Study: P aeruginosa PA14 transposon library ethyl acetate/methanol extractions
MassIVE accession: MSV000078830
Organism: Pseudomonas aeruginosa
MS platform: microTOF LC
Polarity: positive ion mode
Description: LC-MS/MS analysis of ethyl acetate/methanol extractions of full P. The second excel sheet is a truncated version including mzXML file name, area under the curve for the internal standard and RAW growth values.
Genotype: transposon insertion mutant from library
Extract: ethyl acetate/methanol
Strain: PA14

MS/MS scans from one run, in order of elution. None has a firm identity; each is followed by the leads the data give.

Spectrum(Title=1, RtSec=166, Pepmass=225.0686, peak_mz=np.array([179.060, 207.053, 180.060, 134.074, 194.064, 94.053, 171.065, 170.056, 130.082, 153.045, 152.057, 198.067, 196.085, 212.062, 136.074, 178.044, 122.081]), abundance=np.array([100, 33, 12, 11, 10, 8, 8, 8, 8, 8, 8, 7, 7, 7, 6, 6, 5]), ion=["C12H7N2+ (CH2O2 lost)", "C13H7N2O+ (H2O lost)", "", "", "", "", "", "", "", "", "", "", "", "", "", "", ""])
Result: Likely phenazine-1-carboxylic acid, O=C(O)c1cccc2nc3ccccc3nc12 (C13H8N2O2, [M+H]+). A better scan would help confirm this. (p = 0.80).
Candidates for C13H8N2O2 [M+H]+, with the chance of each: phenazine-1-carboxylic acid, O=C(O)c1cccc2nc3ccccc3nc12 80%; something else 20%

Spectrum(Title=2, RtSec=167, Pepmass=558.3306, peak_mz=np.array([360.190, 263.137, 361.193, 171.149, 264.145, 199.147, 183.149, 217.132, 245.130, 155.090, 211.098, 229.151, 293.114, 224.129, 230.142, 169.102, 298.145, 328.209]), abundance=np.array([100, 53, 18, 17, 14, 8, 5, 5, 4, 4, 4, 4, 4, 3, 3, 3, 3, 3]), ion=["", "", "", "C9H19N2O+", "", "C15H19+", "C10H19N2O+", "C13H17N2O+", "", "", "", "", "", "", "", "", "", ""])
Result: [M+H]+ of C29H43N5O6; probably CC(C)C(N)C(=O)NC(C(=O)N1CCCC1C(=O)N1CCCC1C(=O)NC(Cc1ccccc1)C(=O)O)C(C)C or a near isomer. Class: Polypeptides. (p = 0.76).
Candidates for C29H43N5O6 [M+H]+, with the chance of each: CC(C)C(N)C(=O)NC(C(=O)N1CCCC1C(=O)N1CCCC1C(=O)NC(Cc1ccccc1)C(=O)O)C(C)C 76%; something else 24%

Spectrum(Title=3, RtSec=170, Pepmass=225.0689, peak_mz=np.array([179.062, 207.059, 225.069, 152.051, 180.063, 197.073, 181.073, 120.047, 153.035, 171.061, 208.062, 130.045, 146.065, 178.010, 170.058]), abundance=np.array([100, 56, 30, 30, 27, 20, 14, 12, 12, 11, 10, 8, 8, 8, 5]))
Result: C13H8N2O2, seen as [M+H]+; assigned to phenazine-1-carboxylic acid, O=C(O)c1cccc2nc3ccccc3nc12.

Spectrum(Title=4, RtSec=178, Pepmass=790.4192, peak_mz=np.array([383.230, 229.153, 286.172, 790.410, 233.124, 261.121, 530.292, 217.137, 408.191, 120.080, 245.125, 136.076, 384.237, 155.081, 562.263, 390.176, 531.296, 127.086]), abundance=np.array([100, 45, 24, 23, 18, 14, 14, 13, 11, 11, 11, 10, 10, 8, 7, 6, 6, 5]), ion=["", "C11H21N2O3+", "C8H24N5O6+", "C41H56N7O9+ precursor", "C8H17N4O4+", "", "", "", "", "C8H10N+", "C9H17N4O4+", "C8H10NO+", "", "C7H11N2O2+", "", "", "", "C6H11N2O+"])
Result: Best ion formula, uncertain: C41H56N7O9+. A better scan would help confirm this. (p = 0.72).
Candidates for C41H55N7O9 [M+H]+, with the chance of each: CCC(C)C(NC(=O)C1CCCN1C(=O)CNC(=O)C1CCCN1C(=O)C(Cc1ccccc1)NC(=O)C1CCCN1C(=O)C(N)Cc1ccc(O)cc1)C(=O)O 42%; something else 58%

Spectrum(Title=5, RtSec=178, Pepmass=552.3754, peak_mz=np.array([229.155, 211.147, 183.152, 230.151, 212.164, 276.126, 439.186, 337.224, 411.171, 263.055, 123.869, 342.240, 156.171, 311.082, 133.970, 95.026, 255.165, 370.189]), abundance=np.array([100, 56, 21, 16, 11, 11, 10, 10, 10, 9, 9, 9, 8, 8, 8, 8, 8, 8]), ion=["C11H21N2O3+", "", "", "C10H20N3O3+", "C12H22NO2+", "", "", "C17H29N4O3+", "", "", "", "", "", "", "C2NO6+", "", "C8H23N4O5+", ""])
Result: Best ion formula, uncertain: C28H50N5O6+. (p = 0.58).
Candidates for C28H49N5O6 [M+H]+, with the chance of each: CCC(C)C(N)C(=O)N1CCCC1C(=O)NC(C(=O)N1CCCC1C(=O)NC(C(=O)O)C(C)CC)C(C)CC (in silico) 11%; something else 89%

Spectrum(Title=6, RtSec=180, Pepmass=552.3766, peak_mz=np.array([229.156, 211.146, 183.150, 212.151, 136.074, 230.159, 70.068, 324.228, 342.234, 439.283, 184.151, 306.216, 505.662, 309.230, 218.845, 504.244, 126.057]), abundance=np.array([100, 45, 42, 10, 9, 7, 6, 6, 5, 4, 4, 4, 4, 3, 3, 3, 3]), ion=["", "", "C10H19N2O+", "", "", "", "", "C17H30N3O3+", "C12H32N5O6+", "", "", "", "", "", "", "", ""])
Result: Likely formula C28H49N5O6 ([M+H]+, ion C28H50N5O6+). (p = 0.78).
Candidates for C28H49N5O6 [M+H]+, with the chance of each: CC(C)CC(N)C(=O)N1CCCC1C(=O)NC(CC(C)C)C(=O)N1CCCC1C(=O)NC(CC(C)C)C(=O)O 15%; CCC(C)C(N)C(=O)N1CCCC1C(=O)NC(C(=O)N1CCCC1C(=O)NC(C(=O)O)C(C)CC)C(C)CC (in silico) 3%; something else 82%

Spectrum(Title=7, RtSec=186, Pepmass=260.1663, peak_mz=np.array([260.165, 159.069, 162.053, 188.070, 186.094, 175.060, 258.157, 176.065, 184.082, 186.155, 147.066, 187.089, 185.078, 130.060, 172.077, 179.092, 198.107, 158.065]), abundance=np.array([100, 54, 26, 18, 15, 15, 11, 11, 7, 7, 7, 7, 7, 6, 6, 6, 6, 6]), ion=["C16H22NO2+ precursor", "", "C9H8NO2+ (C7H14 lost)", "C11H10NO2+ (C5H12 lost)", "", "", "", "", "", "", "", "", "", "", "C11H10NO+ (C5H12O lost)", "", "", ""])
Result: Likely formula C16H21NO2 ([M+H]+, ion C16H22NO2+). (p = 0.74)

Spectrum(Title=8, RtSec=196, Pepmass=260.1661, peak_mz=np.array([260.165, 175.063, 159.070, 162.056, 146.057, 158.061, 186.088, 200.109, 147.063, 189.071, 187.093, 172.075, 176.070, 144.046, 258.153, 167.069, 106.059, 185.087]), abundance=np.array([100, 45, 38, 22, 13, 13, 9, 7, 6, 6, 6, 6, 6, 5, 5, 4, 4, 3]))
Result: Reads as calcium adduct ion (CaC15H26N+). (p = 0.70)
